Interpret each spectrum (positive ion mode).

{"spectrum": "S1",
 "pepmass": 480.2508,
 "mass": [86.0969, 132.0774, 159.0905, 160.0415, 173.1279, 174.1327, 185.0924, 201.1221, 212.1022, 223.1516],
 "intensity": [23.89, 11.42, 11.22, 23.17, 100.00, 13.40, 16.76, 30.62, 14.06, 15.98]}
Small ions: 173.1279 C8H17N2O2+, 86.0969 C5H12N+. Commonly read as 86.0969 (leucine or isoleucine immonium), though other structures fit. tR 3.0 min.

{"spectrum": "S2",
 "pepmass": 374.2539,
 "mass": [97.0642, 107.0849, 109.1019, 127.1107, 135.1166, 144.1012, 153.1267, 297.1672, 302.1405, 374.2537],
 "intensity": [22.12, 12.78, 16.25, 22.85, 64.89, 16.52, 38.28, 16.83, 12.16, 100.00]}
Main product ions: 153.1267 C10H17O+, 135.1166 C10H15+. Likely formula C19H35NO6 ([M+H]+, ion C19H36NO6+). Estimated probability 0.78. tR 3.9 min.
Chance of each structure for C19H35NO6 [M+H]+: CCCCCC(O)C1CCC(CC(=O)OC(CC(=O)[O-])C[N+](C)(C)C)O1 (in silico) (0.12) | something else (0.88)

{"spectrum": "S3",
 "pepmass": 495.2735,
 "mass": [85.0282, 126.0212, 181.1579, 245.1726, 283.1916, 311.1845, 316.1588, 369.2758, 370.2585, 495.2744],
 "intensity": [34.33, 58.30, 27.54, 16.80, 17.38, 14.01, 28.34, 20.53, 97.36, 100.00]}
Fragments: 370.2585 C20H36NO5+, 181.1579 C12H21O+, 126.0212 C2H8NO3S+, 85.0282 C4H5O2+. Likely formula C22H42N2O8S ([M+H]+, ion C22H43N2O8S+). Estimated probability 0.86. tR 3.9 min.
Chance of each structure for C22H42N2O8S [M+H]+: C[N+](C)(C)CC(CC(=O)[O-])OC(=O)CCCCCCCCCCCC(=O)NCCS(=O)(=O)O (in silico) (0.21) | something else (0.79)

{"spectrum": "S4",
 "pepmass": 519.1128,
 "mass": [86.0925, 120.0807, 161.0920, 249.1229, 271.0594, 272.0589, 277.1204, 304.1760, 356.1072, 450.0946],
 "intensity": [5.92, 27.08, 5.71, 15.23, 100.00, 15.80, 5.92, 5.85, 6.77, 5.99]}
Small ions: 161.0920 C6H13N2O3+, 120.0807 C8H10N+. Commonly read as 120.0807 (phenylalanine immonium), though other structures fit. tR 3.8 min.

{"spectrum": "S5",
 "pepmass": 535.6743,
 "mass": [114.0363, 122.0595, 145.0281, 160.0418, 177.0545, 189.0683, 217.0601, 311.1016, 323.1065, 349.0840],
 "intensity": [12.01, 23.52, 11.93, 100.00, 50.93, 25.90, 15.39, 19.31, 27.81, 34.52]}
Small ions: 122.0595 C7H8NO+. tR 3.5 min.

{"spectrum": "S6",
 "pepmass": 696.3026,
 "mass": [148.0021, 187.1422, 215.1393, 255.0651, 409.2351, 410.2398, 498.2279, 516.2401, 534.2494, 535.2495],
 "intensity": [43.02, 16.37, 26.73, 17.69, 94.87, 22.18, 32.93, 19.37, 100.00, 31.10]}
Precursor loses C6H10O5 to 534.2494, C6H12O6 to 516.2401. Best ion formula, uncertain: C32H51NNaO12S+. Estimated probability 0.50. tR 4.0 min.
Chance of each structure for C32H51NO12S [M+Na]+: CC(CCC(=O)NCCS(=O)(=O)O)C1CCC2C3C(O)CC4=CC(=O)CCC4(C)C3CC(OC3OC(CO)C(O)C(O)C3O)C12C (in silico) (0.14) | something else (0.86)

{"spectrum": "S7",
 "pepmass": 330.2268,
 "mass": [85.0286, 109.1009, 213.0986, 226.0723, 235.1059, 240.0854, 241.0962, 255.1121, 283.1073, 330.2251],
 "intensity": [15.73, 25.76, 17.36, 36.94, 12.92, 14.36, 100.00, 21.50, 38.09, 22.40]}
The ion is C17H32NO5+. A better scan would help confirm this. Much of the strong signal is not assigned to this ion. tR 3.9 min.

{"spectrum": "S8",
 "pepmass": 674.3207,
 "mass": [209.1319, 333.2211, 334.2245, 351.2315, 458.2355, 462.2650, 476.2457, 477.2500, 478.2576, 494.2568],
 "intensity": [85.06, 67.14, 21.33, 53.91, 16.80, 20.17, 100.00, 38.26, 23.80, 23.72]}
Precursor loses C6H12O6 to 494.2568. Peaks explained: 476.2457 C26H38NO5S+, 351.2315 C24H31O2+, 333.2211 C24H29O+, 209.1319 C16H17+. Best ion formula, uncertain: C32H52NO12S+. Estimated probability 0.59. tR 4.0 min.
Chance of each structure for C32H51NO12S [M+H]+: CC(CCC(=O)NCCS(=O)(=O)O)C1CCC2C3C(O)CC4=CC(=O)CCC4(C)C3CC(OC3OC(CO)C(O)C(O)C3O)C12C (in silico) (0.08) | CC(CCC(=O)NCCS(=O)(=O)O)C1CCC2C3C(OC4OC(CO)C(O)C(O)C4O)CC4=CC(=O)CCC4(C)C3CC(O)C12C (in silico) (0.04) | something else (0.88)

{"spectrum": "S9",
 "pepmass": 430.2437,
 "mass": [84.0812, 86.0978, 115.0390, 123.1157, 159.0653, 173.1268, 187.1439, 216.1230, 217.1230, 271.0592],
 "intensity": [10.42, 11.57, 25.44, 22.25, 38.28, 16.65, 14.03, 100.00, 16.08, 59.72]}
Likely COC(=O)CCC(=O)OCCN1C(C)(C)CC(OC(=O)CCC(=O)OC)CC1(C)C (C21H35NO8, [M+H]+). A better scan would help confirm this. Estimated probability 0.71. tR 3.5 min.
Chance of each structure for C21H35NO8 [M+H]+: COC(=O)CCC(=O)OCCN1C(C)(C)CC(OC(=O)CCC(=O)OC)CC1(C)C (0.71) | something else (0.29)

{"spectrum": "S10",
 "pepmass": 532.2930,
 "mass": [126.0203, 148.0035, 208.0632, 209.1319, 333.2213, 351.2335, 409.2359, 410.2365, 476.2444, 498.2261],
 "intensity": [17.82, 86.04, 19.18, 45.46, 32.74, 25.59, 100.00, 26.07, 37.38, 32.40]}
Peaks explained: 351.2335 C21H35O2S+, 333.2213 C24H29O+, 209.1319 C16H17+. Best ion formula, uncertain: C26H46NO8S+. tR 4.1 min.

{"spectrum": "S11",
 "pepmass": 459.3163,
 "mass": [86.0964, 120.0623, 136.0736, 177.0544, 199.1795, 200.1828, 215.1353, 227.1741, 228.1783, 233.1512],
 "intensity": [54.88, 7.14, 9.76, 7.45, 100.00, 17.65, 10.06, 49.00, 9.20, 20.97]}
Likely formula C22H42N4O6 ([M+H]+, ion C22H43N4O6+). Estimated probability 0.85. tR 3.3 min.

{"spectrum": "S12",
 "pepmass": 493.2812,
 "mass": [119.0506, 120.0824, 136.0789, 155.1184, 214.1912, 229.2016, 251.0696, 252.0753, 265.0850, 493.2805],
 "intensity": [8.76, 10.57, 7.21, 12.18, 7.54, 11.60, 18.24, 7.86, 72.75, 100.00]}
Likely formula C28H36N4O4 ([M+H]+, ion C28H37N4O4+). A better scan would help confirm this. Estimated probability 0.87. tR 3.1 min.
Chance of each structure for C28H36N4O4 [M+H]+: O=C1C2c3cc(ccc3OC2c2ccc(O)cc2)C2CC(O)=NCCCN1CCCCNCCCN2 (0.22) | O=C1CC2NCCCNCCCCN(CCCN1)C(=O)C=Cc1ccc(O)c(c1)Oc1ccc2cc1 (0.12) | O=C1CC2NCCCNCCCCN(CCCN1)C(=O)C1c3c(cccc32)OC1c1ccc(O)cc1 (0.12) | something else (0.54)

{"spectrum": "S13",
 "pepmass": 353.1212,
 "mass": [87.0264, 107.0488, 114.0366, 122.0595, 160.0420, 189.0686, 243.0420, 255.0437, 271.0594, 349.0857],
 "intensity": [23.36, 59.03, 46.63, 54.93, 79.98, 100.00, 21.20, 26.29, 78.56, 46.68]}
Best ion formula, uncertain: C17H21O8+. This spectrum alone may not be enough to confirm it. Much of the strong signal is not assigned to this ion. tR 3.2 min.

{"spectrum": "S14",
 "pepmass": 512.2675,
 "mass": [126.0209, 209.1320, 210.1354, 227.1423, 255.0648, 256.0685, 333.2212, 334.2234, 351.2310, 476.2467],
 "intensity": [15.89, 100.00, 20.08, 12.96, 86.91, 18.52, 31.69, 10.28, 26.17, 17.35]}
Precursor loses 2 H2O to 476.2467. Assigned ions: 255.0648 C15H11O4+, 209.1320 C16H17+. Likely formula C26H41NO7S ([M+H]+, ion C26H42NO7S+). Class: Steroids and steroid derivatives. Estimated probability 0.75. tR 4.0 min.
Chance of each structure for C26H41NO7S [M+H]+: CC(CCC(=O)NCCS(=O)(=O)O)C1CCC2C3C(O)CC4=CC(=O)CCC4(C)C3CC(O)C12C (in silico) (0.11) | something else (0.89)

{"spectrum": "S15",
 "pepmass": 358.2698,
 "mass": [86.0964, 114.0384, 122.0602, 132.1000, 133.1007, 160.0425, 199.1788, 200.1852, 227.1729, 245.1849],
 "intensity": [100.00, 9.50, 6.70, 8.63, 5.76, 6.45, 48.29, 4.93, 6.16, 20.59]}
Tentatively Leu-Leu-Ile, CCC(C)C(NC(=O)C(CC(C)C)NC(=O)C(N)CC(C)C)C(=O)O or a related isomer (C18H35N3O4, [M+H]+). A better scan would help confirm this. Estimated probability 0.50. tR 3.6 min.
Chance of each structure for C18H35N3O4 [M+H]+: Leu-leu-leu, CC(C)CC(N)C(=O)NC(CC(C)C)C(=O)NC(CC(C)C)C(=O)O (0.12) | Leu-Leu-Ile, CCC(C)C(NC(=O)C(CC(C)C)NC(=O)C(N)CC(C)C)C(=O)O (0.03) | Ile-Ile-Ile, CCC(C)C(N)C(=O)NC(C(=O)NC(C(=O)O)C(C)CC)C(C)CC (0.03) | something else (0.82)

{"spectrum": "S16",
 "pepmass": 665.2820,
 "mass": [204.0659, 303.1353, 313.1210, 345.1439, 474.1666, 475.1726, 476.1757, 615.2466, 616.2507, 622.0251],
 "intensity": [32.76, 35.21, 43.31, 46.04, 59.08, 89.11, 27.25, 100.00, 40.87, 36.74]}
Fragment formulas: 345.1439 C18H21N2O5+, 313.1210 C22H17O2+, 204.0659 C11H10NO3+. Best ion formula, uncertain: C34H41N4O10+. Estimated probability 0.56. tR 3.8 min.

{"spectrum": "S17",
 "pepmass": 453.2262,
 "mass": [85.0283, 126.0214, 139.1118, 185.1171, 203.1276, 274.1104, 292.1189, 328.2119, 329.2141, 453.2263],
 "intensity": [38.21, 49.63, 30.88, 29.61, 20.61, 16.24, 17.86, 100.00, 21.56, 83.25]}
Fragment formulas: 328.2119 C17H30NO5+, 126.0214 C2H8NO3S+. Likely formula C19H36N2O8S ([M+H]+, ion C19H37N2O8S+). Estimated probability 0.88. tR 3.1 min.
Chance of each structure for C19H36N2O8S [M+H]+: C[N+](C)(C)CC(CC(=O)[O-])OC(=O)CCCCCCCCC(=O)NCCS(=O)(=O)O (in silico) (0.21) | something else (0.79)

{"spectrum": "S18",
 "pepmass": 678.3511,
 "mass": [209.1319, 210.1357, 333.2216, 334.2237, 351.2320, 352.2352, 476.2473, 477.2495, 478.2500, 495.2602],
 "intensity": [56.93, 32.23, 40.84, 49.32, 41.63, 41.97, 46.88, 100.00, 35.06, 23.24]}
Tentatively CC(CCC(=O)NCCS(=O)(=O)O)C1CCC2C3C(O)CC4CC(OC5OC(CO)C(O)C(O)C5O)CCC4(C)C3CC(O)C12C or a related isomer (C32H55NO12S, [M+H]+). Class: Steroids and steroid derivatives. A better scan would help confirm this. Estimated probability 0.52. tR 4.0 min.
Chance of each structure for C32H55NO12S [M+H]+: CC(CCC(=O)NCCS(=O)(=O)O)C1CCC2C3C(O)CC4CC(OC5OC(CO)C(O)C(O)C5O)CCC4(C)C3CC(O)C12C (0.35) | something else (0.65)

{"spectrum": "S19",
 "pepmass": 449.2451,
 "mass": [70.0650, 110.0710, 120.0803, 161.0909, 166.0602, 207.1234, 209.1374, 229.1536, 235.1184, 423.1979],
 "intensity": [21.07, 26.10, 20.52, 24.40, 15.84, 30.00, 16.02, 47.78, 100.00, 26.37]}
Probably not a sample metabolite as such: magnesium adduct ion, MgC17H37N4O8+. Estimated probability 0.81. tR 3.6 min.

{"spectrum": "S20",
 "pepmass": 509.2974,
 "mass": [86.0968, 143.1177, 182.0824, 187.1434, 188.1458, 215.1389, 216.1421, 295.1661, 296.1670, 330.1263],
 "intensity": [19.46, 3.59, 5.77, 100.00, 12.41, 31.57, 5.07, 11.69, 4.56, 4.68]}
Fragment formulas: 215.1389 C10H19N2O3+, 187.1434 C9H19N2O2+, 86.0968 C5H12N+. Likely formula C25H40N4O7 ([M+H]+, ion C25H41N4O7+). Class: Polypeptides. Estimated probability 0.85. tR 3.2 min.

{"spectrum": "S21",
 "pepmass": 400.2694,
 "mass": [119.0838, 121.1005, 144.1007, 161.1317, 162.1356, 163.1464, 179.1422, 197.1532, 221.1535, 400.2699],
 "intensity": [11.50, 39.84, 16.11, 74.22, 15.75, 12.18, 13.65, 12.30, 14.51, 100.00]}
Fragment formulas: 161.1317 C12H17+, 144.1007 C7H14NO2+, 121.1005 C9H13+. Likely formula C21H37NO6 ([M+H]+, ion C21H38NO6+). Estimated probability 0.71. tR 4.0 min.

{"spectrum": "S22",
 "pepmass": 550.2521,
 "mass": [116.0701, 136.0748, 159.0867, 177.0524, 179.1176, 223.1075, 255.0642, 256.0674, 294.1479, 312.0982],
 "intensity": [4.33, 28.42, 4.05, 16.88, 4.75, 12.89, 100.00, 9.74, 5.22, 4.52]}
Fragment formulas: 255.0642 C15H11O4+, 223.1075 C11H15N2O3+, 136.0748 C8H10NO+. Likely formula C25H35N5O9 ([M+H]+, ion C25H36N5O9+). Estimated probability 0.75. tR 3.1 min.

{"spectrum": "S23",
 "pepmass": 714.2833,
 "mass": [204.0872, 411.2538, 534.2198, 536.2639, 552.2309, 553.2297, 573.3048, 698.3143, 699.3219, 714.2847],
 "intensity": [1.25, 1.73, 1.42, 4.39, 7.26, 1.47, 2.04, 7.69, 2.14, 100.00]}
Precursor loses C6H10O5 to 552.2309, C6H12O6 to 534.2198. tR 4.2 min.

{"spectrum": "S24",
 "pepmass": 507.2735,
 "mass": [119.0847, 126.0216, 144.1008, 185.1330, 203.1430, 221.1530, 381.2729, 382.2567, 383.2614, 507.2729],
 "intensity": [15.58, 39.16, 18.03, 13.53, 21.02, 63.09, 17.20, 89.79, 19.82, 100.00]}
Peaks explained: 382.2567 C21H36NO5+, 221.1530 C14H21O2+, 203.1430 C14H19O+, 126.0216 C2H8NO3S+. Best ion formula, uncertain: C23H43N2O8S+. Estimated probability 0.51. tR 4.0 min.

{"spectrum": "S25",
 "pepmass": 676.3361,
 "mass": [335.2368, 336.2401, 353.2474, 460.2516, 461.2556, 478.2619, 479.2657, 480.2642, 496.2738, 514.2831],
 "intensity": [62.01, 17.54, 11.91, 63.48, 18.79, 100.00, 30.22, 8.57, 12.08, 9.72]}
Precursor loses C6H12O6 to 496.2738. Fragments: 460.2516 C22H38NO9+, 335.2368 C24H31O+. Likely formula C32H53NO12S ([M+H]+, ion C32H54NO12S+). Class: Steroids and steroid derivatives. Estimated probability 0.83. tR 4.2 min.

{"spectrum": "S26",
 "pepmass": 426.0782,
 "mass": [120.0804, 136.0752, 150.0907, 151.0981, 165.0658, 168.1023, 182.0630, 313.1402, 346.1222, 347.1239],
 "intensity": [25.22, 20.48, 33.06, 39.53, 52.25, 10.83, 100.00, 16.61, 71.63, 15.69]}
Precursor loses SO3 to 346.1222. Main product ions: 346.1222 C17H20N3O3S+, 182.0630 C9H12NOS+. Likely formula C17H19N3O6S2 ([M+H]+, ion C17H20N3O6S2+). Estimated probability 0.75. tR 3.2 min.

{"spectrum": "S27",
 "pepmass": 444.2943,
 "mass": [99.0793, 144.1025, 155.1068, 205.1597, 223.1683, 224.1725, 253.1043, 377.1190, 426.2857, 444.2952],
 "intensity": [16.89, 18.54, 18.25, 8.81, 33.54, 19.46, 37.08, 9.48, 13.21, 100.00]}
Best ion formula, uncertain: C23H42NO7+. A better scan would help confirm this. tR 4.2 min.

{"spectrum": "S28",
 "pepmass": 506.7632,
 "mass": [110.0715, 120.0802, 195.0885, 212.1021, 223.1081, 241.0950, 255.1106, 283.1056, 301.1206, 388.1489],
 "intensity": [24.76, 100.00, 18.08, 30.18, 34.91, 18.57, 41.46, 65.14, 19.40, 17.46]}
Small ions: 120.0802 C8H10N+. Commonly read as 120.0802 (phenylalanine immonium), though other structures fit. tR 3.7 min.

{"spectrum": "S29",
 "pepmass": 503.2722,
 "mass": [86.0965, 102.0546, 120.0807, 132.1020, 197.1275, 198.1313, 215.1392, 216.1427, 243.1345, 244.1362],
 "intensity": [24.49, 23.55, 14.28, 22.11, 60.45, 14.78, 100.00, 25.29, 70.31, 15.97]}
Main product ions: 215.1392 C10H19N2O3+, 197.1275 C10H17N2O2+, 132.1020 C6H14NO2+, 120.0807 C8H10N+, 102.0546 C4H8NO2+, 86.0965 C5H12N+. Tentatively CC(C)CC(N)C(=O)NC(CCC(=O)O)C(=O)NC(CCC(=O)O)C(=O)NC(CC(C)C)C(=O)O or a related isomer (C22H38N4O9, [M+H]+). Class: Polypeptides. Estimated probability 0.52. tR 3.3 min.
Chance of each structure for C22H38N4O9 [M+H]+: CC(C)CC(N)C(=O)NC(CCC(=O)O)C(=O)NC(CCC(=O)O)C(=O)NC(CC(C)C)C(=O)O (0.33) | something else (0.67)

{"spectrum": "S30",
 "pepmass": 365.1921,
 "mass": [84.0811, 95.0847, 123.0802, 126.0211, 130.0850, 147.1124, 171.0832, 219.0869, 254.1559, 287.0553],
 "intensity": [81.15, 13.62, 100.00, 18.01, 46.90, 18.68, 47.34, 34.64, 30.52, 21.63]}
Fragment formulas: 171.0832 C9H15OS+, 123.0802 C8H11O+, 84.0811 C5H10N+. Likely formula C16H32N2O3S2 ([M+H]+, ion C16H33N2O3S2+). Class: Carboxylic acids and derivatives. Estimated probability 0.76. tR 3.9 min.
Chance of each structure for C16H32N2O3S2 [M+H]+: CSCCC(CCCCC(=O)NCCCCC(N)C(=O)O)SC (in silico) (0.18) | something else (0.82)

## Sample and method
Organism: Acinonyx jubatus
MS platform: maXis
Sample metadata: treatment: Special Beef diet; material: feces; health: healthy
Dataset: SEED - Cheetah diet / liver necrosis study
